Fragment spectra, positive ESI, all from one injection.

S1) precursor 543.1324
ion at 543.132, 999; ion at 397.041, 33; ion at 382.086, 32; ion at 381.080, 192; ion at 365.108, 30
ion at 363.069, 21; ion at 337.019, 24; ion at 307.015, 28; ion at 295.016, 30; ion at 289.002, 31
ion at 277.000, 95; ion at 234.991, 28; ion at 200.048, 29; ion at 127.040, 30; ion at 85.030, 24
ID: Neutral losses: C6H10O5 to 381.080, C6H12O6 to 363.069. Likely formula C21H28O15 ([M+Na]+, ion C21H28NaO15+). This scan alone may not settle the call. Estimated probability 0.84. It comes off at 0.2 min.

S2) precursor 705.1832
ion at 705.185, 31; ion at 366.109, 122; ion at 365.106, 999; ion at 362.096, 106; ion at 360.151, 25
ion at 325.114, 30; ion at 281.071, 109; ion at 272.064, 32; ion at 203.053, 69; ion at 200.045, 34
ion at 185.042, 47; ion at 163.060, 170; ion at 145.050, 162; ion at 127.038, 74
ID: Ion formula probably C27H38NaO20+. This scan alone may not settle the call. Estimated probability 0.72. It comes off at 0.2 min.

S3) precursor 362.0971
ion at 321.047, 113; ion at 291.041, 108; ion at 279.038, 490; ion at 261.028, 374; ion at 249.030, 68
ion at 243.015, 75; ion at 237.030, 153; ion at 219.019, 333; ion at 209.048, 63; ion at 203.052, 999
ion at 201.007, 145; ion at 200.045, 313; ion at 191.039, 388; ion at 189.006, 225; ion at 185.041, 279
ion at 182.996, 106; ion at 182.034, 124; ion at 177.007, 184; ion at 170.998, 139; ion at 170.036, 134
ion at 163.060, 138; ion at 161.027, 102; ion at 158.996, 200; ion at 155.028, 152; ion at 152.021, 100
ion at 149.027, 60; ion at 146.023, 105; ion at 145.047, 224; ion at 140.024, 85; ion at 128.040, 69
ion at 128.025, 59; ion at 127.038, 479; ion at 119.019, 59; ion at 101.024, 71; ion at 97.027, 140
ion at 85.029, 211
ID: Neutral losses: C6H10O5 to 200.045, C6H12O6 to 182.034. Fragments with one fitting formula: 101.024 C4H5O3+, 85.029 C4H5O2+. No formula scored well. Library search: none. It comes off at 0.3 min.

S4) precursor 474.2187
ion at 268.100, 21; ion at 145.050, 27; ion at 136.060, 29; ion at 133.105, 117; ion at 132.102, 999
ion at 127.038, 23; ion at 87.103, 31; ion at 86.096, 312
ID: Fragments with one fitting formula: 86.096 C5H12N+. Ranked ion formulas (unconfirmed): C22H36NO8S+ (score 0.14, explains 94%). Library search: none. It comes off at 0.4 min.

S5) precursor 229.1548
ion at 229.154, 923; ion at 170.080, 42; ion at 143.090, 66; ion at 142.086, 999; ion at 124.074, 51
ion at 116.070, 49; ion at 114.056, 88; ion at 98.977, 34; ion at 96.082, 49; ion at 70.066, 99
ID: Tentatively Tmap, CC(C(=O)N1CCCC1C(=O)[O-])[N+](C)(C)C (C11H21N2O3, [M]+). Estimated probability 0.68. It comes off at 0.4 min.
Structure candidates, most likely first: Tmap, CC(C(=O)N1CCCC1C(=O)[O-])[N+](C)(C)C as [M]+: 68%; C[N+](C)(C)CCC(=O)N1CCCC1C(=O)O as [M]+ (in silico): 3%; none of these: 29%

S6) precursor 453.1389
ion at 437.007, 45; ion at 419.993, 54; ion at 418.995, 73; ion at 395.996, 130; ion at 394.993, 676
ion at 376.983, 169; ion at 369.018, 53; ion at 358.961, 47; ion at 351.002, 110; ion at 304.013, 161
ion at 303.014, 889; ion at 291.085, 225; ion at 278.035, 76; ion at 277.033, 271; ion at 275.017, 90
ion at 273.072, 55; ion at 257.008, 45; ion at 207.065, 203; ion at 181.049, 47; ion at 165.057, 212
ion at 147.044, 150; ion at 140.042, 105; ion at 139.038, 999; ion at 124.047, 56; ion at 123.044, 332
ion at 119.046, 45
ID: Neutral losses: C6H10O5 to 291.085. [M+H]+ of C21H24O11; a weak lead is Catechin 7-O-glucopyranoside, OCC1OC(Oc2cc(O)c3c(c2)OC(c2ccc(O)c(O)c2)C(O)C3)C(O)C(O)C1O or something close to it. Some main peaks are unassigned, so the spectrum may be mixed. It comes off at 1.3 min.

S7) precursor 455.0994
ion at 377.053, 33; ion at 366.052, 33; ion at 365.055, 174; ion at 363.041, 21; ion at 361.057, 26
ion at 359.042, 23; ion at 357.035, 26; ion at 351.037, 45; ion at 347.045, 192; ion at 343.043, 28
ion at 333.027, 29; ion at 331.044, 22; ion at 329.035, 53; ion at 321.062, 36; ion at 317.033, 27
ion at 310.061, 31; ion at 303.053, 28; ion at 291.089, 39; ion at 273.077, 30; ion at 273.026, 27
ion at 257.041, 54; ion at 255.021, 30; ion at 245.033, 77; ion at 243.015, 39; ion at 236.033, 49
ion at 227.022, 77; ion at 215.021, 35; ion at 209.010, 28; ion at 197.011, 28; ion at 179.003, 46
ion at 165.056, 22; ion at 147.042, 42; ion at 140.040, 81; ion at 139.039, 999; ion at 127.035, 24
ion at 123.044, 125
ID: No formula scored well. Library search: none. It comes off at 1.8 min.

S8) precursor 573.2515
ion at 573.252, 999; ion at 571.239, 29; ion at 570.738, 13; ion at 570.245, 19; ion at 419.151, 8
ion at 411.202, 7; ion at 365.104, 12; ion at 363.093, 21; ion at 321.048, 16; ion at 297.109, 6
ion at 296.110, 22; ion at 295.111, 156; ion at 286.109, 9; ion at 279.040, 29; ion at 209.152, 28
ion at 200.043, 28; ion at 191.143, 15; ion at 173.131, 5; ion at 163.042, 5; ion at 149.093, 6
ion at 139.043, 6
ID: Ion formula probably C25H42NaO13+. This scan alone may not settle the call. Estimated probability 0.73. It comes off at 3.1 min.

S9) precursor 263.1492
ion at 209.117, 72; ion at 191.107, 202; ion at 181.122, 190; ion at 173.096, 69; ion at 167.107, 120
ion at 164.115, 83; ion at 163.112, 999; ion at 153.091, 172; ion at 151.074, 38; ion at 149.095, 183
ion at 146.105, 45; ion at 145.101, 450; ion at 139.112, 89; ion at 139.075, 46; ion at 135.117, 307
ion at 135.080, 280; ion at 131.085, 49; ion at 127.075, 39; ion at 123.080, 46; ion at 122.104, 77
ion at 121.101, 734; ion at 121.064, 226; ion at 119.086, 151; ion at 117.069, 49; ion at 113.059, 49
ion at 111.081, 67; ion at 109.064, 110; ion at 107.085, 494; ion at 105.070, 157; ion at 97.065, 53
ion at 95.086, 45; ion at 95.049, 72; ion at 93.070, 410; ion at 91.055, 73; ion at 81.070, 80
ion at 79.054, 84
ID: Ion formula probably C8H19N6O4+. The call may need more than this one scan. Some main peaks are unassigned, so the spectrum may be mixed. It comes off at 3.4 min.

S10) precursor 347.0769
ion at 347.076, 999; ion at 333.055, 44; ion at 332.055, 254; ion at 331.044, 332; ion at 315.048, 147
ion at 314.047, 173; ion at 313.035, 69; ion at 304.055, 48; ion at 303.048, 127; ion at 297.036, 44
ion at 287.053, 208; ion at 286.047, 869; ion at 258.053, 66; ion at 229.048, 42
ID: Neutral losses: CH4O to 315.048. Ranked ion formulas (unconfirmed): C17H15O8+ (score 0.88, explains 70%). The first would be C17H14O8 as [M+H]+. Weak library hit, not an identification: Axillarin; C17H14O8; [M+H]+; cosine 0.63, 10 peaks. It comes off at 3.8 min.

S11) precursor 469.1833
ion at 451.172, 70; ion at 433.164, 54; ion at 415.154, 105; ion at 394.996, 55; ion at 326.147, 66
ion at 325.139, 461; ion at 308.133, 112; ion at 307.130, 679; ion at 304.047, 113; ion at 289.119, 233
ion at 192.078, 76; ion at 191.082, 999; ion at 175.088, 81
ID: Neutral losses: C6H10O5 to 307.130, C6H12O6 to 289.119. Ion formula probably C21H29N2O10+. Estimated probability 0.85. It comes off at 3.8 min.

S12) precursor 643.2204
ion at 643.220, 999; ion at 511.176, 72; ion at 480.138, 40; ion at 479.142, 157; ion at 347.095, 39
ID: Neutral losses: C5H8O4 to 511.176. Likely formula C27H40O16 ([M+Na]+, ion C27H40NaO16+). Estimated probability 0.75. It comes off at 3.8 min.
Structure candidates for C27H40O16 [M+Na]+, most likely first: C=CCc1ccc(OC2OC(COC3OC(CO)C(O)C(O)C3O)C(O)C(O)C2OC2OCC(O)C(O)C2O)c(OC)c1 (in silico): 5%; C=CCc1ccc(OC2OC(COC3OCC(O)C(O)C3O)C(O)C(O)C2OC2OC(CO)C(O)C(O)C2O)c(OC)c1: 5%; none of these: 90%

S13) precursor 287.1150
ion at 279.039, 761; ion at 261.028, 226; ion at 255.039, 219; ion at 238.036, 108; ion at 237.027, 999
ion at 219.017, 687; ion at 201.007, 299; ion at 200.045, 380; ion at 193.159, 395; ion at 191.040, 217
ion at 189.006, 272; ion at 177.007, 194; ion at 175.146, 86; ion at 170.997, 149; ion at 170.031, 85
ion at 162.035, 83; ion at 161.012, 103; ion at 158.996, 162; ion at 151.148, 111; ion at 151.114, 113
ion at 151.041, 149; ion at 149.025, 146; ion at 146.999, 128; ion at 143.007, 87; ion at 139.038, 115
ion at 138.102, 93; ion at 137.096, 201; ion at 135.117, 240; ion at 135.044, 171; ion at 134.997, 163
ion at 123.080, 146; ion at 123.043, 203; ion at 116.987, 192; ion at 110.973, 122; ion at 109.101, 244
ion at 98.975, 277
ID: Fragments with one fitting formula: 151.148 C11H19+, 135.117 C10H15+, 109.101 C8H13+. No formula scored well. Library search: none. It comes off at 3.8 min.

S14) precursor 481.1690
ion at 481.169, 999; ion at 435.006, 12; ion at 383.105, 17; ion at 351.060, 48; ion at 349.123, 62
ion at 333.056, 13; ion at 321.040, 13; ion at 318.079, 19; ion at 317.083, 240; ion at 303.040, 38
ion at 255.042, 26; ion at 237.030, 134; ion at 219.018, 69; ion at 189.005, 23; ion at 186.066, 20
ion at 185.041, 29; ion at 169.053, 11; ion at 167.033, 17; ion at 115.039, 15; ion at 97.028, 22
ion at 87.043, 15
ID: Neutral losses: C5H8O4 to 349.123. Likely formula C21H30O11 ([M+Na]+, ion C21H30NaO11+). This ion alone may not settle the call. Estimated probability 0.79. It comes off at 4.1 min.

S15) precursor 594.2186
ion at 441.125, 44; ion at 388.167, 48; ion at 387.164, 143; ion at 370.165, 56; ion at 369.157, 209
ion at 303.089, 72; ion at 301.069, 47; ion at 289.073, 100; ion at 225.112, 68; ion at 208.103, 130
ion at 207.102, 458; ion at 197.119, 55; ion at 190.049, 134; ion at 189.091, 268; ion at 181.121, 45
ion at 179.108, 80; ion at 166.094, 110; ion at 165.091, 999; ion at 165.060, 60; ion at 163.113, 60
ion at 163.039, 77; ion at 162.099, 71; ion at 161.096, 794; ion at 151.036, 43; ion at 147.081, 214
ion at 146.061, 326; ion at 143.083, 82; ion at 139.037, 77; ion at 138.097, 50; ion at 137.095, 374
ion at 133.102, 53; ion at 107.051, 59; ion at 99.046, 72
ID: Likely CC(=CC=CCC(C)C(O)CC(=O)O)C(=O)OCC1OC(OC2(C(=O)O)CC(=O)Nc3ccccc32)C(O)C(O)C1O or a close isomer (C28H35NO13, [M+H]+). Estimated probability 0.73. It comes off at 4.2 min.
Structure candidates for C28H35NO13 [M+H]+, most likely first: CC(=CC=CCC(C)C(O)CC(=O)O)C(=O)OCC1OC(OC2(C(=O)O)CC(=O)Nc3ccccc32)C(O)C(O)C1O: 73%; none of these: 27%

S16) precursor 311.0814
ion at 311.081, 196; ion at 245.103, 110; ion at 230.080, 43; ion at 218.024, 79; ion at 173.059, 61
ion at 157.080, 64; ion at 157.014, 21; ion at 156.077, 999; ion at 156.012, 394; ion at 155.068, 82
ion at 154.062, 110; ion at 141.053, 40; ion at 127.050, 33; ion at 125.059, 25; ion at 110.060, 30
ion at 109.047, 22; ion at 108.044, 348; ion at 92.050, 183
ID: Likely Sulfadimethoxine, COc1cc(NS(=O)(=O)c2ccc(N)cc2)nc(OC)n1 (C12H14N4O4S, [M+H]+). Class: Benzene and substituted derivatives. Estimated probability 0.79. It comes off at 4.4 min.
Structure candidates for C12H14N4O4S [M+H]+, most likely first: Sulfadimethoxine, COc1cc(NS(=O)(=O)c2ccc(N)cc2)nc(OC)n1: 79%; sulphamoprine, COc1cc(OC)nc(NS(=O)(=O)c2ccc(N)cc2)n1: 9%; Sulfadoxine, COc1ncnc(NS(=O)(=O)c2ccc(N)cc2)c1OC: 5%; none of these: 7%

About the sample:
Source given for the study: food metagenome
Instrument: maXis
Setting: solid material, frozen
Extract: ethanol-water (19:1)
Method: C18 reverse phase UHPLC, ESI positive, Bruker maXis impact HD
Food category: food_source_plant
Material: Pecans
Title: GFOP - Food - Beverage - Data set 1
Repository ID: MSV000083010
